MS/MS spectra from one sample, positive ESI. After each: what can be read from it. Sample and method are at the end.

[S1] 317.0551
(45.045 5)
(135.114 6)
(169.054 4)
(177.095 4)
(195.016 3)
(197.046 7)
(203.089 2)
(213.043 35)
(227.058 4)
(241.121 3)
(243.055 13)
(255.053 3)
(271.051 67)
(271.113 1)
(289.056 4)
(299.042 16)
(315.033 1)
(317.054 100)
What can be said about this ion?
Neutral losses: CH2O2 to 271.051, C2H2O3 to 243.055. Ranked ion formulas (unconfirmed): C10H13N4O6S+ (score 0.25, explains 78%). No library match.

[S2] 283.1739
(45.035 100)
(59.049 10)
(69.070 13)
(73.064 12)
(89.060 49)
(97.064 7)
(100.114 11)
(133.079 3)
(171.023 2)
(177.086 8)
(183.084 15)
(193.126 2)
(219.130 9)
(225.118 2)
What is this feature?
Tentative composition C12H27O7+. This spectrum alone may not be enough to confirm it.

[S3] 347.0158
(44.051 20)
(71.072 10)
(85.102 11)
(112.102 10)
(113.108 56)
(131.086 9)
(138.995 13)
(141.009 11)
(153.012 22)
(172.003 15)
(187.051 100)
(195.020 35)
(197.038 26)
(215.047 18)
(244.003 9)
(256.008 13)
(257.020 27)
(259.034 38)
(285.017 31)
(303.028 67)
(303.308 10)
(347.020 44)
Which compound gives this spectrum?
Neutral losses: CO2 to 303.028. Fragments with one fitting formula: 131.086 C10H11+, 113.108 C6H13N2+, 85.102 C6H13+. Ranked ion formulas (unconfirmed): C9H14N2NaO7P2+ (score 0.11, explains 77%). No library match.

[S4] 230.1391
(42.034 26) C2H4N+
(43.054 18) C3H7+
(58.065 4) C3H8N+
(66.034 10) C4H4N+
(66.059 1)
(82.061 5)
(84.957 5)
(107.057 8)
(112.099 4)
(115.086 12)
(124.086 50) C6H10N3+
(133.975 5)
(148.081 7)
(149.083 3)
(189.113 10) C10H13N4+ (C2H3N lost)
(189.137 3)
(230.139 100) C12H16N5+ precursor
What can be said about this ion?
Tentative composition C12H16N5+.

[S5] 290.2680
(43.054 20) C3H7+
(56.049 23) C3H6N+
(60.045 12) C2H6NO+
(88.076 17) C4H10NO+
(98.974 18)
(102.089 8)
(104.072 10)
(114.089 2)
(118.086 19) C5H12NO2+
(122.077 18)
(142.964 2)
(152.069 20)
(156.979 4)
(174.039 12)
(197.107 2)
(210.222 2)
(216.982 8)
(242.247 100) C15H32NO+ (CH4O2 lost)
(242.793 3)
(251.057 5)
(255.171 20)
(290.268 98) C16H36NO3+ precursor
Which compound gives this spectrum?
C16H36NO3+; most likely C16H35NO3 as [M+H]+. No structure assigned.

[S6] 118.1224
(44.050 49) C2H6N+ (C4H10O lost)
(45.035 9)
(46.065 3)
(58.065 82) C3H8N+ (C3H8O lost)
(59.073 100)
(72.081 30) C4H10N+ (C2H6O lost)
(74.096 8) C4H12N+ (C2H4O lost)
(91.050 2)
(100.112 6) C6H14N+ (H2O lost)
(118.122 12) C6H16NO+ precursor
Which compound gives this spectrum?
[M+H]+ of C6H15NO, probably N,N-Diethylethanolamine, CCN(CC)CCO. Likely class: Organonitrogen compounds.
Structure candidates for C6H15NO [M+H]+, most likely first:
  N,N-Diethylethanolamine, CCN(CC)CCO, p=0.80
  none of these, p=0.20

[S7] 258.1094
(60.055 1)
(60.082 18) C3H10N+
(104.106 100) C5H14NO+
(113.058 5)
(122.046 10)
(123.037 4)
(124.997 5)
(166.060 13)
(241.096 10)
Which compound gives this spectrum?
Tentative composition C8H21NO6P+. Likely class: Glycerophospholipids.

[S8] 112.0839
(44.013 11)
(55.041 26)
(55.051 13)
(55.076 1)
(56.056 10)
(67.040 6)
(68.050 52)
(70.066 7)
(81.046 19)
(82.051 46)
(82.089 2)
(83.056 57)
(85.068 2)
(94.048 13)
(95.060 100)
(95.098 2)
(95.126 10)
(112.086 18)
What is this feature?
Formula: undetermined. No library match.

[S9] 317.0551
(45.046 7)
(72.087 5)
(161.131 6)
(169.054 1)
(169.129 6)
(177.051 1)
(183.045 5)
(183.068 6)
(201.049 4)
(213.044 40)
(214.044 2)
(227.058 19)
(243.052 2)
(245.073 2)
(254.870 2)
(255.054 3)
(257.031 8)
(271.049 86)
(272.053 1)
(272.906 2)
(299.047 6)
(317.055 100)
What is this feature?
Neutral losses: CH2O2 to 271.049. Ranked ion formulas (unconfirmed): C15H10FN2O5+ (score 0.66, explains 70%). The first would be C15H9FN2O5 as [M+H]+. Under C15H10FN2O5+: main product ions: 299.047 C15H8FN2O4+, 271.049 C14H8FN2O3+. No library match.

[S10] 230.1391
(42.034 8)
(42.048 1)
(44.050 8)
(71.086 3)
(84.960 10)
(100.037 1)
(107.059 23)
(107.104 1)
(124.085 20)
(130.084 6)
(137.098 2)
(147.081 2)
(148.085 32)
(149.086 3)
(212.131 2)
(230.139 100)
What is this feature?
Ion formula C12H16N5+; adduct and structure open. This scan alone may not settle the call.

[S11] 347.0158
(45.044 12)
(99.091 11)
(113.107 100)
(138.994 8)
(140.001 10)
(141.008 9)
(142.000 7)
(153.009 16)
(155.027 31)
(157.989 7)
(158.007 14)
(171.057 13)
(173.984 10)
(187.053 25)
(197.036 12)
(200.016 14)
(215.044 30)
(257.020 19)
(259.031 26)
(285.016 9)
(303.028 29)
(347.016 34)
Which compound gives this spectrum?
Neutral losses: CO2 to 303.028. Fragments with one fitting formula: 113.107 C6H13N2+, 99.091 C5H11N2+. Formula: undetermined. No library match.

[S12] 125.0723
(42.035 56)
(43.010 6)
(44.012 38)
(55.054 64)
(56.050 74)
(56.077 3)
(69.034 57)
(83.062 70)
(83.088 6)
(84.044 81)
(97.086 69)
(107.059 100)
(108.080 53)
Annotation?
Neutral losses: C2H2O to 83.062. Fragments with one fitting formula: 84.044 C4H6NO+, 56.050 C3H6N+, 42.035 C2H4N+. Often a marker: 84.044 (glutamate or glutamine fragment); isomers are possible. Formula: undetermined. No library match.

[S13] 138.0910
(55.053 1)
(67.055 7) C5H7+ (C3H5NO lost)
(69.068 2)
(79.055 10) C6H7+ (C2H5NO lost)
(79.078 1)
(81.044 14)
(82.067 2)
(83.061 4)
(91.050 3)
(93.045 7)
(93.069 5) C7H9+ (CH3NO lost)
(94.062 5)
(95.072 11)
(96.081 6) C6H10N+ (C2H2O lost)
(109.038 3)
(110.071 4)
(110.093 6)
(111.053 3)
(120.056 2)
(121.088 65) C8H11N+•
(122.058 6)
(138.091 100) C8H12NO+ precursor
What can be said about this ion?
C8H12NO+; most likely C8H11NO as [M+H]+. No structure assigned. This scan alone may not settle the call.

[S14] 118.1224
(42.034 2)
(44.050 37) C2H6N+ (C4H10O lost)
(45.033 5) C2H5O+ (C4H11N lost)
(46.066 7)
(58.066 100) C3H8N+ (C3H8O lost)
(59.073 100)
(70.064 2)
(72.082 27) C4H10N+ (C2H6O lost)
(74.098 10)
(100.112 16) C6H14N+ (H2O lost)
(118.122 10) C6H16NO+ precursor
Annotation?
[M+H]+ of C6H15NO, probably N,N-Diethylethanolamine, CCN(CC)CCO. Likely class: Organonitrogen compounds.
Structure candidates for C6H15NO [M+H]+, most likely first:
  N,N-Diethylethanolamine, CCN(CC)CCO, p=0.80
  none of these, p=0.20

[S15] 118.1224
(44.050 24) C2H6N+ (C4H10O lost)
(45.034 5) C2H5O+ (C4H11N lost)
(46.065 4)
(58.066 58) C3H8N+ (C3H8O lost)
(59.074 100)
(72.081 22) C4H10N+ (C2H6O lost)
(74.096 4)
(100.112 6) C6H14N+ (H2O lost)
(118.122 10) C6H16NO+ precursor
What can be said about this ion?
[M+H]+ of C6H15NO, probably N,N-Diethylethanolamine, CCN(CC)CCO. Likely class: Organonitrogen compounds.
Structure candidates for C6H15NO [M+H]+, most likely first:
  N,N-Diethylethanolamine, CCN(CC)CCO, p=0.80
  none of these, p=0.20

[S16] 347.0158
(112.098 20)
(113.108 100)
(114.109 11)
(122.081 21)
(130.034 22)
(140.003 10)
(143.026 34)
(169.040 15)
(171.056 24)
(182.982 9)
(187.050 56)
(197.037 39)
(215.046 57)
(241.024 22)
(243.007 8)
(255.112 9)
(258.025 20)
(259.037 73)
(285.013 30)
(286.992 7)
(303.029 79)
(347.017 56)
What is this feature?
Fragments with one fitting formula: 122.081 C4H12NO3+, 113.108 C6H13N2+. Formula: undetermined. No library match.

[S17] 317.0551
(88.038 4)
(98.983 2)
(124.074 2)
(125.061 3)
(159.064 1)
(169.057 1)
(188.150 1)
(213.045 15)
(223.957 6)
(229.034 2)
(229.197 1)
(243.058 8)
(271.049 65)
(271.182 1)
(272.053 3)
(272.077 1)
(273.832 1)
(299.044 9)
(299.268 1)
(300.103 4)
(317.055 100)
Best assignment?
Neutral losses: H2O to 299.044, CH2O2 to 271.049. Fragments with one fitting formula: 88.038 C3H6NO2+. Formula: undetermined. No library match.

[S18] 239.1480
(45.034 100) C2H5O+
(61.039 3)
(81.066 5)
(89.060 21) C4H9O2+
(123.115 12)
(134.069 13)
(136.085 2)
Annotation?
[M+H]+ of C10H22O6; best candidate, uncertain: pentaethylene glycol, OCCOCCOCCOCCOCCO.

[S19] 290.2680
(44.050 14) C2H6N+
(56.050 17) C3H6N+
(56.072 1)
(57.071 3) C4H9+
(58.065 6) C3H8N+
(74.060 27) C3H8NO+
(88.075 8)
(113.070 11)
(113.963 7)
(118.085 11)
(122.080 7) C4H12NO3+
(125.982 4)
(130.049 14)
(155.009 6)
(190.113 14)
(242.246 53) C15H32NO+ (CH4O2 lost)
(242.775 1)
(242.862 2)
(243.250 2)
(272.256 6)
(290.269 100) C16H36NO3+ precursor
Which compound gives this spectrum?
C16H36NO3+; most likely C16H35NO3 as [M+H]+. No structure assigned. Likely class: Organonitrogen compounds.
Structure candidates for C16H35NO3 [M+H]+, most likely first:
  N,N-bis(2-hydroxyethyl)dodecan-1-amine oxide, CCCCCCCCCCCC[N+]([O-])(CCO)CCO, p=0.49
  none of these, p=0.51

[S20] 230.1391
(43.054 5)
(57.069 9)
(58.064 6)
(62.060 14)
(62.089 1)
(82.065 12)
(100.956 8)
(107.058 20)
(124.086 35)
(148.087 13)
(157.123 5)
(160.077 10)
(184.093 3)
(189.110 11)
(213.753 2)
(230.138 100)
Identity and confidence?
Fragments with one fitting formula: 157.123 C9H17O2+, 82.065 C5H8N+, 62.060 C2H8NO+, 57.069 C4H9+, 43.054 C3H7+. Formula: undetermined. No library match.

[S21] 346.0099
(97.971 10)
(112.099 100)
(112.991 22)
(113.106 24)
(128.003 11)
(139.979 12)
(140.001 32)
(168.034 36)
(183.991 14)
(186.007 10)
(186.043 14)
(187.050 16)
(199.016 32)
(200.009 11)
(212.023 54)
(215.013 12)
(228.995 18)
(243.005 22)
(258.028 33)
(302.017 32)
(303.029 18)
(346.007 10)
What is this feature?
Formula: undetermined. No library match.

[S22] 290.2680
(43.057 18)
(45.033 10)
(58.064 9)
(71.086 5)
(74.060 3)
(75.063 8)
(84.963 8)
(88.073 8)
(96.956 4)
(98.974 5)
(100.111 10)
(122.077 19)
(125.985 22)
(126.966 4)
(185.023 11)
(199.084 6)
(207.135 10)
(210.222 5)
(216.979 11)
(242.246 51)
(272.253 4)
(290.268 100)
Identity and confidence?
Tentative composition C16H36NO3+.

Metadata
Organism: Homo sapiens
Acquired on: 6545 Q-TOF LC/MS
Dataset: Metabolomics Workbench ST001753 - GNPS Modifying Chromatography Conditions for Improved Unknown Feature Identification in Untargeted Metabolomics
